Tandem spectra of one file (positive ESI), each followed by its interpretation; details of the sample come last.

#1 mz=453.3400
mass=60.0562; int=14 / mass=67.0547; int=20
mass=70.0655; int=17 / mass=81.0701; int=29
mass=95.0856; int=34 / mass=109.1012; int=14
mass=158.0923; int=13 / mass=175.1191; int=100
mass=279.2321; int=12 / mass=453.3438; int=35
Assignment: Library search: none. No formula scored well. Low-mass fragments fit 158.0923 C6H12N3O2+, 109.1012 C8H13+, 95.0856 C7H11+, 81.0701 C6H9+, 70.0655 C4H8N+, 67.0547 C5H7+. Possible markers: 70.0655 (proline immonium). tR 4.4 min.

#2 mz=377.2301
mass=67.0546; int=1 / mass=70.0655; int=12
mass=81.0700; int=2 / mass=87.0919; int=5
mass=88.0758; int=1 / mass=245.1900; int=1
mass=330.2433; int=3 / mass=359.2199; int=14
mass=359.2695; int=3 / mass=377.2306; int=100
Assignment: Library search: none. Candidate ion formulas, none certain: C18H29N6O3+ 0.85. Top candidate: [M+H]+ of C18H28N6O3. Under C18H29N6O3+: peaks explained: 359.2199 C18H27N6O2+, 88.0758 C4H10NO+, 87.0919 C4H11N2+, 81.0700 C6H9+, 70.0655 C4H8N+, 67.0546 C5H7+. Precursor loses H2O to 359.2199. tR 4.4 min.

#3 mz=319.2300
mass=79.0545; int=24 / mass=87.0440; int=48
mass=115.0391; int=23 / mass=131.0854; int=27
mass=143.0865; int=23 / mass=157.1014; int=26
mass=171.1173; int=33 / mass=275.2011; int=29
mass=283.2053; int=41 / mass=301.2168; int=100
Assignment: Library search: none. No formula scored well. Low-mass fragments fit 115.0391 C5H7O3+, 87.0440 C4H7O2+, 79.0545 C6H7+. tR 4.4 min.

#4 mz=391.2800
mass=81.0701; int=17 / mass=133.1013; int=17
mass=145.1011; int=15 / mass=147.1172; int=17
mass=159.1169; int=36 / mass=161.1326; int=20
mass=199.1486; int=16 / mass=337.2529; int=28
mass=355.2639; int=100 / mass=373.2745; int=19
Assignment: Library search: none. No formula scored well. Low-mass fragments fit 161.1326 C12H17+, 159.1169 C12H15+, 147.1172 C11H15+, 145.1011 C11H13+, 133.1013 C10H13+, 81.0701 C6H9+. tR 4.5 min.

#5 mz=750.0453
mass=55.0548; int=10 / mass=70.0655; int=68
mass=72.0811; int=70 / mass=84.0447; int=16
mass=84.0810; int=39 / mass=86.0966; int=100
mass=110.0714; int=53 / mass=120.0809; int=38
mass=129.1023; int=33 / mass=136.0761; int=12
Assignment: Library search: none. No formula scored well. Low-mass fragments fit 136.0761 C8H10NO+, 129.1023 C6H13N2O+, 120.0809 C8H10N+, 110.0714 C5H8N3+, 86.0966 C5H12N+, 84.0810 C5H10N+, 84.0447 C4H6NO+, 72.0811 C4H10N+, 70.0655 C4H8N+, 55.0548 C4H7+. Possible markers: 120.0809 (phenylalanine immonium), 110.0714 (histidine immonium), 86.0966 (leucine or isoleucine immonium). tR 4.4 min.

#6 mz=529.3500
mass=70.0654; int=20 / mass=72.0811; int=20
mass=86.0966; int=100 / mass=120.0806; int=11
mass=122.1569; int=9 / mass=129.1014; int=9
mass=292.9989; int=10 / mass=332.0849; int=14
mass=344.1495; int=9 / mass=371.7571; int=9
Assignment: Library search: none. No formula scored well. Low-mass fragments fit 120.0806 C8H10N+, 86.0966 C5H12N+, 72.0811 C4H10N+, 70.0654 C4H8N+. Possible markers: 86.0966 (leucine or isoleucine immonium), 70.0654 (proline immonium). tR 4.4 min.

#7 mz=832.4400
mass=70.0655; int=56; ann=C4H8N+ / mass=72.0812; int=36; ann=C4H10N+
mass=84.0446; int=20; ann=C4H6NO+ / mass=84.0810; int=36; ann=C5H10N+
mass=86.0966; int=100; ann=C5H12N+ / mass=101.0711; int=9; ann=C4H9N2O+
mass=110.0714; int=38; ann=C5H8N3+ / mass=120.0809; int=22; ann=C8H10N+
mass=129.1023; int=29; ann=C6H13N2O+ / mass=136.0759; int=13; ann=C8H10NO+
Assignment: Tentative composition C47H58N7O7+. tR 4.4 min.

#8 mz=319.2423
mass=95.0856; int=6; ann=C7H11+ / mass=159.1170; int=14; ann=C12H15+
mass=185.1329; int=6; ann=C14H17+ / mass=209.1328; int=14; ann=C16H17+
mass=211.1481; int=10; ann=C16H19+ / mass=223.1484; int=17; ann=C17H19+ (C7H12 lost)
mass=225.1648; int=6; ann=C17H21+ (C7H10 lost) / mass=237.1632; int=8; ann=C18H21+ (C6H10 lost)
mass=263.1795; int=13; ann=C20H23+ (C4H8 lost) / mass=319.2424; int=100; ann=C24H31+ (precursor)
Assignment: Tentative composition C24H31+. tR 4.5 min.

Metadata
Sample origin: Mus musculus
Instrument: Q Exactive
Sample: method: reverse phase C18, positive ESI, Q Exactive; material: colon; extract: methanol-water (1:1)
Title: ABX 3D Mouse Plates 1-16
Tags: 3DMouse
